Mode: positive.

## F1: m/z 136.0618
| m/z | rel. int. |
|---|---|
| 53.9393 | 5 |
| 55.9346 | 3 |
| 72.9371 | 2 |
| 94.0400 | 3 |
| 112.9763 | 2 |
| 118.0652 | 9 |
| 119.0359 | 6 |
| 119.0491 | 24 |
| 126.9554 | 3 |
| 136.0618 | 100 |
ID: The ion is C5H6N5+. It comes off at 66 s.

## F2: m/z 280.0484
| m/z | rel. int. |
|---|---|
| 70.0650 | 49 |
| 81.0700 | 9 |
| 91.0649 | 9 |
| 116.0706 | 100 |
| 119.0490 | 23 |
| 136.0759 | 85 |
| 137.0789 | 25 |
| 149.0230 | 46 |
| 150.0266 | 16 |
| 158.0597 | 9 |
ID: Tentative formulas, best first: C9H14NO7S+ 0.60; C12H11ClN3O3+ 0.29. Top candidate: [M+H]+ of C9H13NO7S. Assuming C9H14NO7S+: peaks explained: 149.0230 C8H5O3+, 136.0759 C8H10NO+, 119.0490 C8H7O+, 116.0706 C5H10NO2+, 81.0700 C6H9+, 70.0650 C4H8N+. It comes off at 94 s.

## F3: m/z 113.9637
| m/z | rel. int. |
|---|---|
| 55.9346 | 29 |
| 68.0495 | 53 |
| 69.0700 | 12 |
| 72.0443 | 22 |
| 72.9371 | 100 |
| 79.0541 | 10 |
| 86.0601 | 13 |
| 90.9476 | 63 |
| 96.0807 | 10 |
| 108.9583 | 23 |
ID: Probably not a sample metabolite as such: iron adduct ion, FeC2H4NO+. It comes off at 70 s.

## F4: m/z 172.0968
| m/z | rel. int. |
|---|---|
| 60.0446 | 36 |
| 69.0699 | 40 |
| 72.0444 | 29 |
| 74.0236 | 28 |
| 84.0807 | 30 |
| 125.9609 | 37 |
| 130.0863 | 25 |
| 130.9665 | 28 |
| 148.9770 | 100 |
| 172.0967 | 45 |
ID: Tentative composition C8H14NO3+. It comes off at 76 s.
Peak formulas, by exact mass: m/z 60.0446 C2H6NO+; m/z 69.0699 C5H9+; m/z 72.0444 C3H6NO+; m/z 74.0236 C2H4NO2+ (C6H10O lost); m/z 84.0807 C5H10N+ (C3H4O3 lost); m/z 130.0863 C6H12NO2+ (C2H2O lost); m/z 172.0967 C8H14NO3+ precursor

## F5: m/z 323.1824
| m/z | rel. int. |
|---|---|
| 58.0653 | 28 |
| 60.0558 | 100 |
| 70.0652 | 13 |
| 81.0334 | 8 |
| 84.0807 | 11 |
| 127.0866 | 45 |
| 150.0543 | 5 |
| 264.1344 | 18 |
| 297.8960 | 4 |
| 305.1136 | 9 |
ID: Tentative composition C14H23N6O3+. It comes off at 70 s.
Peak formulas, by exact mass: m/z 58.0653 C3H8N+; m/z 70.0652 C4H8N+; m/z 81.0334 C5H5O+; m/z 84.0807 C5H10N+; m/z 127.0866 C6H11N2O+; m/z 150.0543 C8H8NO2+; m/z 264.1344 C13H18N3O3+ (CH5N3 lost)

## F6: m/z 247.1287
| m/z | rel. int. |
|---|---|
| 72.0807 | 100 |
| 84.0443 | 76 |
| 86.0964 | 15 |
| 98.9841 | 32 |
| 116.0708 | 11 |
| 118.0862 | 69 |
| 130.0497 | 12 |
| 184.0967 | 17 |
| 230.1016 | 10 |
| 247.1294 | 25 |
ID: [M+H]+ of C10H18N2O5; best candidate, uncertain: gamma-glutamylvaline, CC(C)C(NC(=O)CCC(N)C(=O)O)C(=O)O. Likely class: Carboxylic acids and derivatives. It comes off at 89 s.
Peak formulas, by exact mass: m/z 72.0807 C4H10N+; m/z 84.0443 C4H6NO+; m/z 86.0964 C5H12N+; m/z 116.0708 C5H10NO2+; m/z 118.0862 C5H12NO2+; m/z 130.0497 C5H8NO3+; m/z 184.0967 C9H14NO3+ (CH5NO2 lost); m/z 230.1016 C10H16NO5+ (NH3 lost); m/z 247.1294 C10H19N2O5+ precursor
Candidates for C10H18N2O5 [M+H]+, with the chance of each: gamma-glutamylvaline, CC(C)C(NC(=O)CCC(N)C(=O)O)C(=O)O, p=0.69; 2-amino-5-[[(1S)-1-carboxybutyl]amino]-5-oxopentanoic acid, CCCC(NC(=O)CCC(N)C(=O)O)C(=O)O, p=0.04; something else, p=0.27

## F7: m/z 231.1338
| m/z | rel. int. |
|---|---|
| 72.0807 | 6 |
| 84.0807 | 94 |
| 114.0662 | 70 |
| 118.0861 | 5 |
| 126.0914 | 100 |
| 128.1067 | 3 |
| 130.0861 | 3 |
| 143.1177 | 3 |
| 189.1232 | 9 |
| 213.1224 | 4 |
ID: Likely N,N'-Diacetyl-lysine, CC(=O)NCCCCC(NC(C)=O)C(=O)O (C10H18N2O4, [M+H]+). Likely class: Carboxylic acids and derivatives. It comes off at 80 s.
Peak formulas, by exact mass: m/z 72.0807 C4H10N+; m/z 84.0807 C5H10N+; m/z 118.0861 C5H12NO2+; m/z 126.0914 C7H12NO+; m/z 189.1232 C8H17N2O3+ (C2H2O lost); m/z 213.1224 C10H17N2O3+ (H2O lost)
Candidates for C10H18N2O4 [M+H]+, with the chance of each: N,N'-Diacetyl-lysine, CC(=O)NCCCCC(NC(C)=O)C(=O)O, p=0.76; something else, p=0.24

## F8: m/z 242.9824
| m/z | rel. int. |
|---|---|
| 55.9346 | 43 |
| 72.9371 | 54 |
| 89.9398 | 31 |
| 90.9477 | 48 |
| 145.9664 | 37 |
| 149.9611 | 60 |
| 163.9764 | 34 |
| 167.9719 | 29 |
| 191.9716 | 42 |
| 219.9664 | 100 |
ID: Reads as inorganic or metal-containing ion. It comes off at 67 s.

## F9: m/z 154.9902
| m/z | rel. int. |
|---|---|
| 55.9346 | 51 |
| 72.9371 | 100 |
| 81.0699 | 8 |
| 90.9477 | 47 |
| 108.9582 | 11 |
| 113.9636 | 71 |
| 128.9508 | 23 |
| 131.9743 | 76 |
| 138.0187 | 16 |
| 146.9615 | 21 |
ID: Reads as inorganic or metal-containing ion. It comes off at 84 s.

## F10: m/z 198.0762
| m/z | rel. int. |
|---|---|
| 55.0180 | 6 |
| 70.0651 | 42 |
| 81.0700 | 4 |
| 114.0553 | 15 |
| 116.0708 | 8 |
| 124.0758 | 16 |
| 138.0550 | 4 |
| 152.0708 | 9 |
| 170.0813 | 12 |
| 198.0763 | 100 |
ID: Likely Succinyl-L-proline, O=C(O)CCC(=O)N1CCCC1C(=O)O (C9H13NO5, [M+H-H2O]+). Likely class: Carboxylic acids and derivatives. It comes off at 82 s.
Peak formulas, by exact mass: m/z 55.0180 C3H3O+; m/z 70.0651 C4H8N+ pyrrolinium (proline/pyrrolidine immonium); m/z 81.0700 C6H9+; m/z 114.0553 C5H8NO2+ (C4H4O2 lost); m/z 116.0708 C5H10NO2+ (C4H2O2 lost); m/z 124.0758 C7H10NO+ (C2H2O3 lost); m/z 138.0550 C7H8NO2+ (C2H4O2 lost); m/z 152.0708 C8H10NO2+ (CH2O2 lost); m/z 170.0813 C8H12NO3+ (CO lost); m/z 198.0763 C9H12NO4+ precursor
Candidates for C9H13NO5 [M+H-H2O]+, with the chance of each: Succinyl-L-proline, O=C(O)CCC(=O)N1CCCC1C(=O)O, p=0.78; something else, p=0.22

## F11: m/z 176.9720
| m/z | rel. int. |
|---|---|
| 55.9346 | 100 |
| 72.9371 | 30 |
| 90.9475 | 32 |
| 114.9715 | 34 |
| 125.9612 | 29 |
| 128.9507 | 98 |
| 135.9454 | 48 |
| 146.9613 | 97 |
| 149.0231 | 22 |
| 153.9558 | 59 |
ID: Reads as inorganic or metal-containing ion. It comes off at 75 s.

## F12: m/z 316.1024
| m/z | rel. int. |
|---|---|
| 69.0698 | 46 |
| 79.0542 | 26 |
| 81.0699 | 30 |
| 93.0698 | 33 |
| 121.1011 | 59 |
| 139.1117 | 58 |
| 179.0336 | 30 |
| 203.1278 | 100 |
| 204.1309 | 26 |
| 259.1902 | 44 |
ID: The ion is C13H18NO8+. This scan alone may not settle the call. It comes off at 67 s.
Peak formulas, by exact mass: m/z 69.0698 C5H9+; m/z 79.0542 C6H7+; m/z 81.0699 C6H9+; m/z 93.0698 C7H9+; m/z 121.1011 C9H13+; m/z 139.1117 C9H15O+; m/z 179.0336 C9H7O4+
Candidates, with the chance of each: N-Acetyl-9-O-acetylneuraminic acid, CC(=O)NC1C(O)CC(O)(C(=O)O)OC1C(O)C(O)COC(C)=O as [M+H-2H2O]+, p=0.18; 5-N-Acetyl-9-O-acetyl-2-deoxy-2,3-didehydro-neuraminic acid, CC(=O)NC1C(O)C=C(C(=O)O)OC1C(O)C(O)COC(C)=O as [M+H-H2O]+, p=0.12; CC(=O)NC1C(O)CC2(OC(C)=O)OC1C(C(O)CO)OC2=O as [M+H-H2O]+, p=0.03; something else, p=0.67

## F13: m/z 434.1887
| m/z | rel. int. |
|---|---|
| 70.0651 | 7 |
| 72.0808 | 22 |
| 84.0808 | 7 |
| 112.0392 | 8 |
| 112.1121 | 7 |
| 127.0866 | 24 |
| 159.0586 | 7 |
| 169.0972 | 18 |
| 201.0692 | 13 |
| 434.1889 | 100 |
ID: C17H32N5O4S2+; most likely C17H31N5O4S2 as [M+H]+. No structure assigned. Likely class: Carboxylic acids and derivatives. It comes off at 65 s.
Peak formulas, by exact mass: m/z 70.0651 C4H8N+; m/z 72.0808 C4H10N+; m/z 84.0808 C5H10N+; m/z 112.0392 C5H6NO2+; m/z 112.1121 C7H14N+; m/z 127.0866 C6H11N2O+; m/z 159.0586 C6H11N2OS+; m/z 169.0972 C8H13N2O2+; m/z 434.1889 C17H32N5O4S2+ precursor

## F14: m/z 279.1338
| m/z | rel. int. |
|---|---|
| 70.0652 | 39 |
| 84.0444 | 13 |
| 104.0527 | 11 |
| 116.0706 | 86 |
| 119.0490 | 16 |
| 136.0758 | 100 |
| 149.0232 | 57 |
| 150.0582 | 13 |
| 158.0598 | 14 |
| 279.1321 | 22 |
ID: [M+H]+ of C14H18N2O4; probably tyrosyl-proline, NC(Cc1ccc(O)cc1)C(=O)N1CCCC1C(=O)O or a near isomer. Likely class: Carboxylic acids and derivatives. It comes off at 88 s.
Peak formulas, by exact mass: m/z 70.0652 C4H8N+; m/z 84.0444 C4H6NO+; m/z 116.0706 C5H10NO2+; m/z 119.0490 C8H7O+; m/z 136.0758 C8H10NO+; m/z 149.0232 C8H5O3+; m/z 158.0598 C10H8NO+; m/z 279.1321 C14H19N2O4+ precursor
Candidates for C14H18N2O4 [M+H]+, with the chance of each: tyrosyl-proline, NC(Cc1ccc(O)cc1)C(=O)N1CCCC1C(=O)O, p=0.76; something else, p=0.24

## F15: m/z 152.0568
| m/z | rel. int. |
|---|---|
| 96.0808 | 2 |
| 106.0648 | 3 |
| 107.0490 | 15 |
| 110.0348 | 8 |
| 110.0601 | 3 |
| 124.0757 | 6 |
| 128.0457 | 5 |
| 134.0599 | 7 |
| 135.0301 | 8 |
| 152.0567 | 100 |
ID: The ion is C5H6N5O+. It comes off at 83 s.

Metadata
Species: Mus musculus
Instrument: Q Exactive
Genotype: heterozygous Baat knockout
Material: feces
Extract: 70% methanol
Title: BAAT knockout mouse metabolome
Repository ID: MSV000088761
